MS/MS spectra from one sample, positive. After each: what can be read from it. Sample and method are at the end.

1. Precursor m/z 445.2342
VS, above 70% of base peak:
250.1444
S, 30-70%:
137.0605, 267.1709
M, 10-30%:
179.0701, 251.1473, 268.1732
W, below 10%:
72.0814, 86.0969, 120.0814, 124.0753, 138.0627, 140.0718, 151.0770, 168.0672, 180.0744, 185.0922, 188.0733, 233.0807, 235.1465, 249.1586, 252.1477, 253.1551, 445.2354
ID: Tentatively JBIR-94, COc1cc(CCC(=O)NCCCCNC(=O)CCc2ccc(O)c(OC)c2)ccc1O (C24H32N2O6, [M+H]+). Likely class: Phenols. Retention 3.9 min.
Ranked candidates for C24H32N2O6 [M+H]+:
- 65% JBIR-94, COc1cc(CCC(=O)NCCCCNC(=O)CCc2ccc(O)c(OC)c2)ccc1O
- 35% other
Peaks:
- 72.0814: C4H10N+
- 120.0814: C8H10N+
- 137.0605: C8H9O2+
- 140.0718: C7H10NO2+
- 179.0701: C10H11O3+
- 185.0922: C8H13N2O3+
- 233.0807: C13H13O4+
- 250.1444: C14H20NO3+ (loss of C10H13NO3)
- 253.1551: C13H21N2O3+ (loss of C11H12O3)
- 267.1709: C14H23N2O3+ (loss of C10H10O3)
- 445.2354: C24H33N2O6+ precursor

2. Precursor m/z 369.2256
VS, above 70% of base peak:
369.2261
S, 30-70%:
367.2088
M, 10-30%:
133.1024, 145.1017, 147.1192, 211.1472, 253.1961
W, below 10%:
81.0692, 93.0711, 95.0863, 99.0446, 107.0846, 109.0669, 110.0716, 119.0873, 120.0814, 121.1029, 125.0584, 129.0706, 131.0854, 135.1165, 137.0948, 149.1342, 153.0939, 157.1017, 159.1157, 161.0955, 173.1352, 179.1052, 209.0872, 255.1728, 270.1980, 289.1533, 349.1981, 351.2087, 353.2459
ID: Tentative composition C20H33O6+. The call may need more than this one scan. Retention 4.1 min.
Peaks:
- 81.0692: C6H9+
- 93.0711: C7H9+
- 95.0863: C7H11+
- 99.0446: C5H7O2+
- 107.0846: C8H11+
- 119.0873: C9H11+
- 121.1029: C9H13+
- 125.0584: C7H9O2+
- 129.0706: C10H9+
- 131.0854: C10H11+
- 133.1024: C10H13+
- 135.1165: C10H15+
- 137.0948: C9H13O+
- 145.1017: C11H13+
- 149.1342: C11H17+
- 157.1017: C12H13+
- 159.1157: C12H15+
- 161.0955: C11H13O+
- 179.1052: C11H15O2+ (loss of C9H18O4)
- 253.1961: C19H25+ (loss of CH8O6)
- 255.1728: C18H23O+ (loss of C2H10O5)
- 369.2261: C20H33O6+ precursor

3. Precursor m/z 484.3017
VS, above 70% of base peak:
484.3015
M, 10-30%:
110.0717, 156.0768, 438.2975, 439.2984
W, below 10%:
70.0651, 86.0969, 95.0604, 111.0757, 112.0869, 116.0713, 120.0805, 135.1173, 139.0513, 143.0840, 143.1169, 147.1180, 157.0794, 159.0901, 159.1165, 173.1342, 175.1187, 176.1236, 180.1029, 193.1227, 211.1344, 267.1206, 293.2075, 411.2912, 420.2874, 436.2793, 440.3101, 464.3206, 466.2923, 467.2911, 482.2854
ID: Tentative composition C24H42N3O7+. Retention 3.9 min.
Peaks:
- 70.0651: C4H8N+
- 86.0969: C5H12N+
- 95.0604: C5H7N2+
- 110.0717: C5H8N3+
- 112.0869: C5H10N3+
- 116.0713: C5H10NO2+
- 120.0805: C8H10N+
- 135.1173: C10H15+
- 139.0513: C6H7N2O2+
- 143.1169: C7H15N2O+
- 147.1180: C11H15+
- 156.0768: C6H10N3O2+
- 159.1165: C12H15+
- 173.1342: C13H17+
- 180.1029: C10H14NO2+
- 193.1227: C12H17O2+
- 211.1344: C12H19O3+
- 293.2075: C13H29N2O5+ (loss of C11H13NO2)
- 420.2874: C23H38N3O4+ (loss of CH2O2 + H2O)
- 436.2793: C23H38N3O5+ (loss of CH4O2)
- 438.2975: C23H40N3O5+ (loss of CH2O2)
- 440.3101: C23H42N3O5+ (loss of CO2)
- 466.2923: C24H40N3O6+ (loss of H2O)
- 484.3015: C24H42N3O7+ precursor

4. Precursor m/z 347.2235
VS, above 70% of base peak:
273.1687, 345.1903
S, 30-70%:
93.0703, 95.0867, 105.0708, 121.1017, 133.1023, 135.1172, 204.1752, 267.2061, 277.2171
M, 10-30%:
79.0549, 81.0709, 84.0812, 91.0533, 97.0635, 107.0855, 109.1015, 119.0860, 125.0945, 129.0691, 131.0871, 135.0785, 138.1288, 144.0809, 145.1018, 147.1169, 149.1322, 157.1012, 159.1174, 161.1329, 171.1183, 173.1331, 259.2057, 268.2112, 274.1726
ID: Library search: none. Formula: undetermined. By mass alone: 173.1331 C13H17+, 161.1329 C12H17+, 159.1174 C12H15+, 145.1018 C11H13+, 138.1288 C9H16N+, 135.1172 C10H15+, 121.1017 C9H13+, 119.0860 C9H11+, 109.1015 C8H13+, 105.0708 C8H9+, 95.0867 C7H11+, 93.0703 C7H9+, 84.0812 C5H10N+, 81.0709 C6H9+, 79.0549 C6H7+. Possible markers: 84.0812 (lysine or pipecolate immonium). Retention 4.0 min.

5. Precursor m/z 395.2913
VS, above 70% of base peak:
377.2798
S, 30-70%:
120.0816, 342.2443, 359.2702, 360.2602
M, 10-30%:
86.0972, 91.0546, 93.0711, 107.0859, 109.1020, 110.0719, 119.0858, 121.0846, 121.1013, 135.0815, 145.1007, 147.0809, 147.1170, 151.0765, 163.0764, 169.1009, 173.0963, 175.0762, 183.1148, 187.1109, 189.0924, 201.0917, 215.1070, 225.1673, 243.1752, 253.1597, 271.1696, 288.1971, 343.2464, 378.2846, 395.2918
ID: C22H39N2O4+; most likely C22H38N2O4 as [M+H]+. No structure assigned. Retention 3.9 min.
Ranked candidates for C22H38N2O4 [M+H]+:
- 10% CCCCCC(O)C=CC1C(O)CC(=O)C1CC=CCC(=O)NCCCCN (in silico)
- 90% other
Peaks:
- 86.0972: C5H12N+
- 91.0546: C7H7+
- 93.0711: C7H9+
- 107.0859: C8H11+
- 109.1020: C8H13+
- 119.0858: C9H11+
- 120.0816: C8H10N+
- 121.1013: C9H13+
- 135.0815: C9H11O+
- 145.1007: C11H13+
- 147.0809: C10H11O+
- 147.1170: C11H15+
- 151.0765: C9H11O2+
- 163.0764: C10H11O2+
- 169.1009: C13H13+
- 173.0963: C12H13O+
- 175.0762: C11H11O2+
- 183.1148: C9H15N2O2+
- 187.1109: C13H15O+
- 189.0924: C12H13O2+
- 201.0917: C13H13O2+ (loss of C9H26N2O2)
- 215.1070: C14H15O2+ (loss of C8H24N2O2)
- 342.2443: C22H32NO2+ (loss of 2 H2O + NH3)
- 359.2702: C22H35N2O2+ (loss of 2 H2O)
- 377.2798: C22H37N2O3+ (loss of H2O)
- 395.2918: C22H39N2O4+ precursor

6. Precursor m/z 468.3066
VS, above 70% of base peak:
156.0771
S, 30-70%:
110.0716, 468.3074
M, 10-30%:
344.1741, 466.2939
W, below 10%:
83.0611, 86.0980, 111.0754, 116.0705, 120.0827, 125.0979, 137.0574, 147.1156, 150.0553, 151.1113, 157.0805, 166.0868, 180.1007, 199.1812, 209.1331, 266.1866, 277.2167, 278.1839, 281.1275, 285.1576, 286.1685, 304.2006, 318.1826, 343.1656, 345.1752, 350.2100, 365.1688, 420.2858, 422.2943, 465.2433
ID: Tentative composition C24H42N3O6+. Retention 4.0 min.
Peaks:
- 110.0716: C5H8N3+
- 156.0771: C6H10N3O2+
- 277.2167: C18H29O2+ (loss of C6H13N3O4)
- 420.2858: C23H38N3O4+ (loss of CH4O2)
- 468.3074: C24H42N3O6+ precursor

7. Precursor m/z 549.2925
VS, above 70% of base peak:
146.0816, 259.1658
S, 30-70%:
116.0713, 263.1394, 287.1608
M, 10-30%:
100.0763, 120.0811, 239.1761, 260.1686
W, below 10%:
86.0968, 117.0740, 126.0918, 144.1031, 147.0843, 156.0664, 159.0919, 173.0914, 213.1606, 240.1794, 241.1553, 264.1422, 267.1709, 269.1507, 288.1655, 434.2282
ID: Tentative composition C27H41N4O8+. Retention 3.7 min.
Peaks:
- 86.0968: C5H12N+
- 100.0763: C5H10NO+
- 116.0713: C5H10NO2+
- 120.0811: C8H10N+
- 146.0816: C6H12NO3+
- 239.1761: C13H23N2O2+
- 241.1553: C12H21N2O3+
- 259.1658: C12H23N2O4+
- 263.1394: C14H19N2O3+
- 267.1709: C14H23N2O3+
- 287.1608: C13H23N2O5+

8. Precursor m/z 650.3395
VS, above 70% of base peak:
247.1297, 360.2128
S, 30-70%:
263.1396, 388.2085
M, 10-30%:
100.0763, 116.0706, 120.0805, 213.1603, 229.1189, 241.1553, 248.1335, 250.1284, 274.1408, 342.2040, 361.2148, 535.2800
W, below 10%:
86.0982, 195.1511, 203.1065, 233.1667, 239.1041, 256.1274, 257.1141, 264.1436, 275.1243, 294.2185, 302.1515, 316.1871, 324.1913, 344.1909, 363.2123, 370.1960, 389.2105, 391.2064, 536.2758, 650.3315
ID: C31H48N5O10+; most likely C31H47N5O10 as [M+H]+. No structure assigned. Likely class: Carboxylic acids and derivatives. Retention 3.8 min.
Peaks:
- 100.0763: C5H10NO+
- 116.0706: C5H10NO2+
- 120.0805: C8H10N+
- 195.1511: C11H19N2O+
- 213.1603: C11H21N2O2+
- 229.1189: C10H17N2O4+
- 233.1667: C14H21N2O+
- 239.1041: C11H15N2O4+
- 241.1553: C12H21N2O3+
- 247.1297: C10H19N2O5+
- 257.1141: C11H17N2O5+
- 263.1396: C14H19N2O3+
- 274.1408: C11H20N3O5+
- 275.1243: C11H19N2O6+
- 294.2185: C16H28N3O2+
- 316.1871: C14H26N3O5+
- 535.2800: C26H39N4O8+ (loss of C5H9NO2)

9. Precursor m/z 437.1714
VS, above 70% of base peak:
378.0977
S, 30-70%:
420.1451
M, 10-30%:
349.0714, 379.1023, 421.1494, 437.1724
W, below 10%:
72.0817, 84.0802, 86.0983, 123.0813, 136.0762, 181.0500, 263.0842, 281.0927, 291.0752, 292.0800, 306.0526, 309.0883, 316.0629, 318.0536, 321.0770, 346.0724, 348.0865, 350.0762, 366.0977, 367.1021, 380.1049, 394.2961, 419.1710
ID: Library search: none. Ranked ion formulas (unconfirmed): C24H25N2O6+ 0.66; C16H29N4O8S+ 0.11. If C24H25N2O6+: assigned ions: 420.1451 C24H22NO6+, 378.0977 C21H16NO6+, 366.0977 C20H16NO6+, 349.0714 C20H13O6+, 348.0865 C20H14NO5+, 281.0927 C16H13N2O3+. Mass differences fit NH3 to 420.1451, C3H9N to 378.0977. Retention 3.9 min.

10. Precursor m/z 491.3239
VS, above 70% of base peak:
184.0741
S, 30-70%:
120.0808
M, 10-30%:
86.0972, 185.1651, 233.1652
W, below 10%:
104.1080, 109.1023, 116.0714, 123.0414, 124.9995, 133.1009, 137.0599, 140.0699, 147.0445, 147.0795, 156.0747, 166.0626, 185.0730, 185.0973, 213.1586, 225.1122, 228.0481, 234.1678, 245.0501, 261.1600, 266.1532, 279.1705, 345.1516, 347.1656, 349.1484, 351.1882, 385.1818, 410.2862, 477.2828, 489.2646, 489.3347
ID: A weak lead: SM 19:2;O2, C24H47N2O6P, [M+H]+. Retention 4.1 min.
Peaks:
- 86.0972: C5H12N+
- 104.1080: C5H14NO+
- 109.1023: C8H13+
- 116.0714: C5H10NO2+
- 120.0808: C8H10N+
- 140.0699: C7H10NO2+
- 166.0626: C5H13NO3P+
- 185.1651: C10H21N2O+
- 213.1586: C11H21N2O2+

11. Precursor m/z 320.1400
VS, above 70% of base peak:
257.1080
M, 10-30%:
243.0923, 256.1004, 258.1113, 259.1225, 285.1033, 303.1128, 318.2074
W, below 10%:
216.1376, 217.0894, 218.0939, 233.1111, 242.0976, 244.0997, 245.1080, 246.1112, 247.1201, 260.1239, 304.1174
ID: C19H18N3O2+; most likely C19H17N3O2 as [M+H]+. No structure assigned. This scan alone may not settle the call. Retention 3.9 min.
Ranked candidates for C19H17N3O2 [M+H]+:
- 14% 2-amino-3-[2-(1H-indol-3-yl)-1H-indol-3-yl]propanoic acid, NC(Cc1c(-c2c[nH]c3ccccc23)[nH]c2ccccc12)C(=O)O
- 86% other
Peaks:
- 218.0939: C11H12N3O2+ (loss of C8H6)
- 243.0923: C17H11N2+ (loss of C2H7NO2)
- 245.1080: C17H13N2+ (loss of C2H5NO2)
- 257.1080: C18H13N2+ (loss of CH5NO2)
- 259.1225: C18H15N2+ (loss of CH3NO2)
- 285.1033: C19H13N2O+ (loss of H2O + NH3)
- 303.1128: C19H15N2O2+ (loss of NH3)

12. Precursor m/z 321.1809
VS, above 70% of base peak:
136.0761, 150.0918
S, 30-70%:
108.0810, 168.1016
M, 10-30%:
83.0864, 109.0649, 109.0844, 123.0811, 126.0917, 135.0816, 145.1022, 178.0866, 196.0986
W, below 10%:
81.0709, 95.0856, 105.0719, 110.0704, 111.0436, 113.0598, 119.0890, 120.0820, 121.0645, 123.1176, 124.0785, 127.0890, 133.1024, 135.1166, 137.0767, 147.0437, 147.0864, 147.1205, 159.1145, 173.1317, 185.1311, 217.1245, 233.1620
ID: C17H25N2O4+; most likely C17H24N2O4 as [M+H]+. No structure assigned. This scan alone may not settle the call. Retention 4.1 min.
Peaks:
- 81.0709: C6H9+
- 83.0864: C6H11+
- 95.0856: C7H11+
- 108.0810: C7H10N+
- 109.0649: C7H9O+
- 111.0436: C6H7O2+
- 113.0598: C6H9O2+
- 120.0820: C8H10N+
- 121.0645: C8H9O+
- 123.0811: C8H11O+ (loss of C9H14N2O3)
- 123.1176: C9H15+ (loss of C8H10N2O4)
- 126.0917: C7H12NO+ (loss of C10H13NO3)
- 133.1024: C10H13+ (loss of C7H12N2O4)
- 135.0816: C9H11O+ (loss of C8H14N2O3)
- 135.1166: C10H15+ (loss of C7H10N2O4)
- 136.0761: C8H10NO+ (loss of C9H15NO3)
- 145.1022: C11H13+ (loss of C6H12N2O4)
- 147.0437: C9H7O2+ (loss of C8H18N2O2)
- 150.0918: C9H12NO+ (loss of C8H13NO3)
- 159.1145: C7H15N2O2+ (loss of C10H10O2)
- 168.1016: C9H14NO2+ (loss of C8H11NO2)
- 173.1317: C13H17+ (loss of C4H8N2O4)
- 178.0866: C10H12NO2+ (loss of C7H13NO2)
- 185.1311: C14H17+ (loss of C3H8N2O4)
- 196.0986: C10H14NO3+ (loss of C7H11NO)
- 217.1245: C14H17O2+ (loss of C3H8N2O2)

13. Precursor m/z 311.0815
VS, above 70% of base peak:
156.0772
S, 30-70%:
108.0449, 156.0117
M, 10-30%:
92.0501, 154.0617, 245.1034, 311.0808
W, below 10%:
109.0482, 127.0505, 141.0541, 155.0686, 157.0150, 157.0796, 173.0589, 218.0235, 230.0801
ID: [M+H]+ of C12H14N4O4S, probably Sulfadimethoxine, COc1cc(NS(=O)(=O)c2ccc(N)cc2)nc(OC)n1. Likely class: Benzene and substituted derivatives. Retention 4.0 min.
Ranked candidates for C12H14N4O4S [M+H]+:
- 79% Sulfadimethoxine, COc1cc(NS(=O)(=O)c2ccc(N)cc2)nc(OC)n1
- 9% sulphamoprine, COc1cc(OC)nc(NS(=O)(=O)c2ccc(N)cc2)n1
- 5% Sulfadoxine, COc1ncnc(NS(=O)(=O)c2ccc(N)cc2)c1OC
- 7% other
Peaks:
- 92.0501: C6H6N+ (*c1ccc(N)cc1)
- 108.0449: C6H6NO+
- 141.0541: C7H9O3+ (loss of C5H6N4OS)
- 154.0617: C6H8N3O2+ (*Nc1cc(OC)nc(OC)n1)
- 156.0117: C6H6NO2S+ (*S(=O)(=O)c1ccc(N)cc1)
- 156.0772: C6H10N3O2+ (*Nc1cc(OC)nc(OC)n1)
- 218.0235: C6H8N3O4S+ (*S(=O)(=O)Nc1cc(OC)nc(OC)n1)
- 245.1034: C12H13N4O2+ (loss of H2O2S)
- 311.0808: C12H15N4O4S+ precursor

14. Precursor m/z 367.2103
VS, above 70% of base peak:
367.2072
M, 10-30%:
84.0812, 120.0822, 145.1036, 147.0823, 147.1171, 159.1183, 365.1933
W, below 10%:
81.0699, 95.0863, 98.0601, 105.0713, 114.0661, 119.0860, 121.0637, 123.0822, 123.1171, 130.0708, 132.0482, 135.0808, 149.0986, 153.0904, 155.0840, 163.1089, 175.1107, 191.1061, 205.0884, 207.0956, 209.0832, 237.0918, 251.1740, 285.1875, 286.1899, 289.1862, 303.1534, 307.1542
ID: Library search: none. Formula: undetermined. By mass alone: 147.1171 C11H15+, 123.1171 C9H15+, 123.0822 C8H11O+, 119.0860 C9H11+, 95.0863 C7H11+, 84.0812 C5H10N+. Possible markers: 84.0812 (lysine or pipecolate immonium). Retention 4.0 min.

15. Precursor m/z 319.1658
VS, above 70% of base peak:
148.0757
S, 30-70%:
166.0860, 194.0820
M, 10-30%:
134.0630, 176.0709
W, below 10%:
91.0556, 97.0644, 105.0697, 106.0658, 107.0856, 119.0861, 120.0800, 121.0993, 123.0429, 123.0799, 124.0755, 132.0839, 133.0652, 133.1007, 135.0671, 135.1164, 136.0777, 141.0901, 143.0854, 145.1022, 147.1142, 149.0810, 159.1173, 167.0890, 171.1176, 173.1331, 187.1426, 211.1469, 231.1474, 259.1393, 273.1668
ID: C17H23N2O4+; most likely C17H22N2O4 as [M+H]+. No structure assigned. Retention 4.0 min.
Peaks:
- 91.0556: C7H7+
- 97.0644: C6H9O+
- 106.0658: C7H8N+
- 107.0856: C8H11+
- 119.0861: C9H11+
- 120.0800: C8H10N+ (loss of C9H13NO4)
- 124.0755: C7H10NO+ (loss of C10H13NO3)
- 133.1007: C10H13+ (loss of C7H10N2O4)
- 143.0854: C11H11+ (loss of C6H12N2O4)
- 145.1022: C11H13+ (loss of C6H10N2O4)
- 147.1142: C6H15N2O2+ (loss of C11H8O2)
- 148.0757: C9H10NO+ (loss of C8H13NO3)
- 166.0860: C9H12NO2+ (loss of C8H11NO2)
- 176.0709: C10H10NO2+ (loss of C7H13NO2)
- 194.0820: C10H12NO3+ (loss of C7H11NO)

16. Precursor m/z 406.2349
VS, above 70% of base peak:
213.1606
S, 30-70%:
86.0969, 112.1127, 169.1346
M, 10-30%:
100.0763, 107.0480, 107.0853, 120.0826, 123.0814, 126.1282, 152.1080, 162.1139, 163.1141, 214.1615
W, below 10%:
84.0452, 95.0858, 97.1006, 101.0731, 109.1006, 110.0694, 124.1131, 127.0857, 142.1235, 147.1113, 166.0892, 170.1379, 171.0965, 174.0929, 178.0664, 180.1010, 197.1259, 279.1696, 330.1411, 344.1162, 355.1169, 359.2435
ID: Tentative composition C21H32N3O5+. Retention 4.0 min.
Peaks:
- 84.0452: C4H6NO+
- 86.0969: C5H12N+
- 95.0858: C7H11+
- 97.1006: C7H13+
- 100.0763: C5H10NO+
- 107.0853: C8H11+
- 109.1006: C8H13+
- 112.1127: C7H14N+
- 123.0814: C8H11O+
- 124.1131: C8H14N+
- 126.1282: C8H16N+
- 127.0857: C6H11N2O+
- 142.1235: C8H16NO+
- 152.1080: C9H14NO+
- 162.1139: C7H16NO3+
- 169.1346: C9H17N2O+
- 174.0929: C11H12NO+
- 178.0664: C13H8N+
- 180.1010: C10H14NO2+
- 213.1606: C11H21N2O2+ (loss of C10H11NO3)
- 279.1696: C15H23N2O3+ (loss of C6H9NO2)

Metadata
Source: Mus musculus
Acquired on: maXis
Preparation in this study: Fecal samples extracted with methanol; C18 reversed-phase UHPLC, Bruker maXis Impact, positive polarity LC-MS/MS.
Extract: methanol
Material: feces
Method: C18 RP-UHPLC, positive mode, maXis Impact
Title: SEED Mouse Fecal
